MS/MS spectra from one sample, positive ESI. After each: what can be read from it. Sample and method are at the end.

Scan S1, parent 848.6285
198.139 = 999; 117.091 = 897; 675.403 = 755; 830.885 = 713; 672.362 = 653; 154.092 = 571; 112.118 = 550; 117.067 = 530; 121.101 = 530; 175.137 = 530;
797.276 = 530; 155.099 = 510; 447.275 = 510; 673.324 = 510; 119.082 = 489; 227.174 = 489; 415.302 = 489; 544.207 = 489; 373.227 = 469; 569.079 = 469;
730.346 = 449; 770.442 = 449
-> Tentative composition C42H90NO15+. Another ion of the same compound would help confirm this. Some main peaks are unassigned, so the spectrum may be mixed. Elutes at 6.1 min.

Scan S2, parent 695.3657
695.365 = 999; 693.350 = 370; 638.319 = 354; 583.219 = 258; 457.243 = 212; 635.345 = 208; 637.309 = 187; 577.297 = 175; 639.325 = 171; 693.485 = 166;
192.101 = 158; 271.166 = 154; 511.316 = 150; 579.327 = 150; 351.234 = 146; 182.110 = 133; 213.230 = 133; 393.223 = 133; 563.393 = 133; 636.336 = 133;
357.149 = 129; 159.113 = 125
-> Tentative composition C36H55O13+. A better scan would help confirm this. Elutes at 6.0 min.

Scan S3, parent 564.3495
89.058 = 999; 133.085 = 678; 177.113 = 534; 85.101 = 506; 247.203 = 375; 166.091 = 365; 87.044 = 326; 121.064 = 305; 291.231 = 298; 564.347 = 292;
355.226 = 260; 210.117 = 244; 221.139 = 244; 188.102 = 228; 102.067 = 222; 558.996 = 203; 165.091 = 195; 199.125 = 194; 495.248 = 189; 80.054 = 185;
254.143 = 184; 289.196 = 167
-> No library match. No formula scored well. Small ions: 87.044 C4H7O2+, 85.101 C6H13+. Elutes at 6.2 min.

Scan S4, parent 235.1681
235.167 = 999 <C15H23O2+ (precursor)>; 179.107 = 202 <C11H15O2+ (C4H8 lost)>; 153.865 = 64; 180.112 = 45; 200.977 = 37; 177.054 = 28
-> Likely formula C15H22O2 ([M+H]+, ion C15H23O2+). A better scan would help confirm this. Confidence 0.83. Elutes at 6.0 min.

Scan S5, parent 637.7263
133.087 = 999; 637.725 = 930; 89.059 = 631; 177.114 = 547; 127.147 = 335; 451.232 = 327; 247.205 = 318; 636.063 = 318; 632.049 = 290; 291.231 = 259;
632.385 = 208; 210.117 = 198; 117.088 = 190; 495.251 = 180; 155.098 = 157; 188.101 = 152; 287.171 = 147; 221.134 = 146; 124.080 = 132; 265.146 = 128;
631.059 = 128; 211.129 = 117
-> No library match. No formula scored well. Small ions: 133.087 C6H13O3+, 127.147 C9H19+, 89.059 C4H9O2+. Possible markers: 133.087 (polyethylene glycol unit), 89.059 (polyethylene glycol unit). Elutes at 6.2 min.

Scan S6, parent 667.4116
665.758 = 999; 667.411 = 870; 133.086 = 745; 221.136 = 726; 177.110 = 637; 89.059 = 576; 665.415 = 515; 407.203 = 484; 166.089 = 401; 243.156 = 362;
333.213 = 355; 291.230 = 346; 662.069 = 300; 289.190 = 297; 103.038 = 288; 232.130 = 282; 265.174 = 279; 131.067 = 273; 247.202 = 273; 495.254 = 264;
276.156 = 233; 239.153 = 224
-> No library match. No formula scored well. Small ions: 133.086 C6H13O3+, 103.038 C4H7O3+, 89.059 C4H9O2+. Possible markers: 133.086 (polyethylene glycol unit), 89.059 (polyethylene glycol unit). Elutes at 6.2 min.

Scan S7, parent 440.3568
423.332 = 999 <C22H47O7+ (NH3 lost)>; 283.175 = 781 <C12H27O7+>; 424.337 = 535; 89.059 = 515 <C4H9O2+>; 379.206 = 507; 177.108 = 396; 133.085 = 287 <C6H13O3+>; 319.187 = 216; 90.063 = 165; 121.100 = 165;
177.163 = 162 <C13H21+>; 85.098 = 124; 385.186 = 109; 318.238 = 99; 415.194 = 86; 438.212 = 84; 99.107 = 81; 195.176 = 81; 320.229 = 81; 384.102 = 81;
416.184 = 74; 93.065 = 71
-> Likely formula C22H46O7 ([M+NH4]+, ion C22H50NO7+). Likely class: Organooxygen compounds. A better scan would help confirm this. Confidence 0.91. Elutes at 6.0 min.
Ranked candidates for C22H46O7 [M+NH4]+: CCCCCCCCCCOCCOCCOCCOCCOCCOCCO (37%); CCCCCCCCC(C)OCCOCCOCCOCCOCCOCCO (in silico) (4%); CCCCCC(CCC)COCCOCCOCCOCCOCCOCCO (4%); none of these (55%)

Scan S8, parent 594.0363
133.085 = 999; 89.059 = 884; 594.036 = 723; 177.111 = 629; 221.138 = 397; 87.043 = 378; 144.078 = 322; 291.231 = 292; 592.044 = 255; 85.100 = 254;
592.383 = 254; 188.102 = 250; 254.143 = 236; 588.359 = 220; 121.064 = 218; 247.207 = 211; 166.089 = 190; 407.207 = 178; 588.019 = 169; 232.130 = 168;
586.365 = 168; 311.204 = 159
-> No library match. No formula scored well. Small ions: 89.059 C4H9O2+, 85.100 C6H13+. Possible markers: 89.059 (polyethylene glycol unit). Elutes at 6.2 min.

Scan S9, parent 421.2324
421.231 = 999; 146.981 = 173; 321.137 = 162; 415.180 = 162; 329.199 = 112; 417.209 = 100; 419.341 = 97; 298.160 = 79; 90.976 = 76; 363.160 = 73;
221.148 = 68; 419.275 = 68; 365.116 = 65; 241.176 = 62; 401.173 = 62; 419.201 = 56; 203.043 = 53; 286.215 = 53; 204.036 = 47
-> [M+Na]+ of C18H39O7P; best candidate, uncertain: Tri(butoxyethyl)phosphate, CCCCOCCOP(=O)(OCCOCCCC)OCCOCCCC. Elutes at 6.1 min.

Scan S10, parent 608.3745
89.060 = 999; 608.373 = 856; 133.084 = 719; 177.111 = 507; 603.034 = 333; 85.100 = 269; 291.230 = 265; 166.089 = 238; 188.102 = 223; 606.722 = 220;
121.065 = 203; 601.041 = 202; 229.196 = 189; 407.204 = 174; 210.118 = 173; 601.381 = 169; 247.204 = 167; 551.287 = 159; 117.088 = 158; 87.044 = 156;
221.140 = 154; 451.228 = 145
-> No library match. No formula scored well. Small ions: 89.060 C4H9O2+, 87.044 C4H7O2+. Possible markers: 89.060 (polyethylene glycol unit). Elutes at 6.2 min.

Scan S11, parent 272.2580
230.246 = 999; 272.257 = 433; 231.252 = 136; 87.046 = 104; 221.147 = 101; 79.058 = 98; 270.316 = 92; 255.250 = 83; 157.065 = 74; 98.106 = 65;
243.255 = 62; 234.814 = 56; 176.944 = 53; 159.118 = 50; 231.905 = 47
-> Tentative composition C16H34NO2+. Elutes at 6.1 min.

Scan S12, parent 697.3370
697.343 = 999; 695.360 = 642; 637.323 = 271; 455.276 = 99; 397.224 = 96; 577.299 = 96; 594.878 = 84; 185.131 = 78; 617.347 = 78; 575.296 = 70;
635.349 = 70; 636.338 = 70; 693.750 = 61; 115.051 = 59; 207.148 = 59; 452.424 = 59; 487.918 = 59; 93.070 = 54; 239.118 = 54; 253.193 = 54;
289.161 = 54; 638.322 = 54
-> Tentative composition C33H54NaO14+. A better scan would help confirm this. Elutes at 6.1 min.

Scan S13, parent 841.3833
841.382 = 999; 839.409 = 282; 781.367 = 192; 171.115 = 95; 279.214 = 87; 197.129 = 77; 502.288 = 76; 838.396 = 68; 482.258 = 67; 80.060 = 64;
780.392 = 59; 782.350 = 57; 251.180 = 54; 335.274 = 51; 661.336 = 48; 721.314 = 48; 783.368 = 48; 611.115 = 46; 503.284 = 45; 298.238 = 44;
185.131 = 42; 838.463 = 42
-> Tentative composition C39H62NaO18+. Another ion of the same compound would help confirm this. Elutes at 6.1 min.

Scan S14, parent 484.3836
467.356 = 999 <C24H51O8+ (NH3 lost)>; 484.384 = 770 <C24H54NO8+ (precursor)>; 133.086 = 713 <C6H13O3+>; 85.102 = 399 <C6H13+>; 327.197 = 399; 468.362 = 331; 89.058 = 311; 273.241 = 255; 239.151 = 204 <C13H21NO3+•>; 141.163 = 190 <C10H21+>;
221.135 = 181; 177.113 = 170 <C8H17O4+>; 419.179 = 170; 469.375 = 119; 146.114 = 110; 423.287 = 102; 417.237 = 96; 327.084 = 93; 229.221 = 82; 335.269 = 79;
342.290 = 76; 103.037 = 74
-> Tentative composition C24H54NO8+. A better scan would help confirm this. Confidence 0.74. Elutes at 6.0 min.

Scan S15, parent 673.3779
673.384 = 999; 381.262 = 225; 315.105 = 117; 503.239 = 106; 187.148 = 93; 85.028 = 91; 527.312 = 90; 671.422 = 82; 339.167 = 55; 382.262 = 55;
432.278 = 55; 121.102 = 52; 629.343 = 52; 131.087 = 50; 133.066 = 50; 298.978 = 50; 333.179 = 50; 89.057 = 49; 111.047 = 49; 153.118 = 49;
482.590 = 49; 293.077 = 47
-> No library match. No formula scored well. Small ions: 85.028 C4H5O2+. Elutes at 6.0 min.

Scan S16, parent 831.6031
117.090 = 999 <C6H13O2+>; 175.131 = 564; 233.179 = 379; 407.296 = 267 <C28H39O2+>; 349.258 = 234 <C18H37O6+>; 291.219 = 221; 231.158 = 168 <C12H23O4+>; 171.114 = 125; 277.103 = 109; 147.139 = 105;
831.598 = 102 <C42H87O15+ (precursor)>; 361.241 = 99; 109.097 = 96; 166.076 = 96; 186.140 = 92; 257.136 = 92; 276.158 = 86; 400.183 = 86; 350.223 = 82; 474.257 = 82;
715.457 = 82; 176.130 = 79
-> [M+H]+ of C42H86O15, probably CC(O)COC(C)COC(C)COC(C)COC(C)COC(C)COC(C)COC(C)COC(C)COC(C)COC(C)COC(C)COC(C)COC(C)CO. Likely class: Organooxygen compounds. A better scan would help confirm this. Confidence 0.71. Elutes at 6.1 min.
Ranked candidates for C42H86O15 [M+H]+: CC(O)COC(C)COC(C)COC(C)COC(C)COC(C)COC(C)COC(C)COC(C)COC(C)COC(C)COC(C)COC(C)COC(C)CO (71%); none of these (29%)

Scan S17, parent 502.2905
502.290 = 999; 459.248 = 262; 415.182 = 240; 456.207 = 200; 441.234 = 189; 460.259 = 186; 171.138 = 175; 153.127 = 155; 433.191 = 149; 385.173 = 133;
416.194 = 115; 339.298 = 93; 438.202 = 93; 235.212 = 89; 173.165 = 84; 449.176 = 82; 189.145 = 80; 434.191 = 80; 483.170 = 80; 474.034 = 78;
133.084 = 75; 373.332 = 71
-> Ion formula C23H46NNaO7P+; adduct and structure open. A better scan would help confirm this. Elutes at 6.0 min.

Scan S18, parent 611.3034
611.305 = 999 <C29H48NaO12+ (precursor)>; 551.279 = 331 <C27H44NaO10+ (C2H4O2 lost)>; 609.326 = 175; 552.295 = 166 <C29H44O10+•>; 491.264 = 123 <C27H39O8+>; 431.237 = 81 <C23H36NaO6+>; 371.216 = 74 <C21H32NaO4+>; 229.191 = 73; 311.205 = 54 <C14H31O7+>; 489.280 = 53 <C26H42NaO7+>;
549.309 = 51; 492.257 = 44 <C23H40O11+•>; 119.086 = 39; 136.120 = 38; 145.099 = 36; 149.130 = 35; 429.256 = 34; 159.115 = 33; 490.289 = 31; 91.056 = 30;
555.287 = 29; 117.071 = 27 <C9H9+>
-> Tentative composition C29H48NaO12+. A better scan would help confirm this. Confidence 0.80. Elutes at 6.0 min.

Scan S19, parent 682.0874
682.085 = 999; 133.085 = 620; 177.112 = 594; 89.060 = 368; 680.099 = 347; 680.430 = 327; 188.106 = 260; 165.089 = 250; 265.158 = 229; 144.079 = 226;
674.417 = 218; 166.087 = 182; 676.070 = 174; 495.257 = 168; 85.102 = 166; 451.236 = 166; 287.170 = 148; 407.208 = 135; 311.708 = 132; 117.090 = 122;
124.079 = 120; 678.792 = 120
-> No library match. No formula scored well. Small ions: 89.060 C4H9O2+, 85.102 C6H13+. Possible markers: 89.060 (polyethylene glycol unit). Elutes at 6.2 min.

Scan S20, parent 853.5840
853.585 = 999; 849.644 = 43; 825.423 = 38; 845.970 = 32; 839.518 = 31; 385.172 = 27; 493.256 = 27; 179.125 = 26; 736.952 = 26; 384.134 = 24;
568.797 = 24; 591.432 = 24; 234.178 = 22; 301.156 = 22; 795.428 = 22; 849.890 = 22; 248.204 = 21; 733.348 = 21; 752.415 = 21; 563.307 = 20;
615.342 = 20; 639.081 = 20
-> Tentative composition C42H86NaO15+. Another ion of the same compound would help confirm this. Elutes at 6.1 min.

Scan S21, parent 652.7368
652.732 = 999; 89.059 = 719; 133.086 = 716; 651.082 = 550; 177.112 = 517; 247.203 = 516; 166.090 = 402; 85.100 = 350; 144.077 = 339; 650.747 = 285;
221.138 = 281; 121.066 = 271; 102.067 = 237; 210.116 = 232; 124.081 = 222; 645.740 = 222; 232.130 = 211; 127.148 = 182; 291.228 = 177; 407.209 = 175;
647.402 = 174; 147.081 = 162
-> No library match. No formula scored well. Small ions: 133.086 C6H13O3+, 127.148 C9H19+, 89.059 C4H9O2+, 85.100 C6H13+. Possible markers: 133.086 (polyethylene glycol unit), 89.059 (polyethylene glycol unit). Elutes at 6.2 min.

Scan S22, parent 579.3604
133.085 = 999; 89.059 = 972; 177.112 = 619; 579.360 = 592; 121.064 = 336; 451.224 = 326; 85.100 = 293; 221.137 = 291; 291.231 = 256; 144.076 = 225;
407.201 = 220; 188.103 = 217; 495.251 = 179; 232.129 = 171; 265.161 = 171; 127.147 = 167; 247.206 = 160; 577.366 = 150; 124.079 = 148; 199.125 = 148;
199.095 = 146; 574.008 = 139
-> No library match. No formula scored well. Small ions: 127.147 C9H19+, 89.059 C4H9O2+. Possible markers: 89.059 (polyethylene glycol unit). Elutes at 6.2 min.

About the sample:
Sample origin: Homo sapiens
Acquired on: maXis impact HD
This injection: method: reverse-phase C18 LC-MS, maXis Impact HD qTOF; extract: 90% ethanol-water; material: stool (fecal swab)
Study: American Gut Phase 1 - Metabolomics
Repository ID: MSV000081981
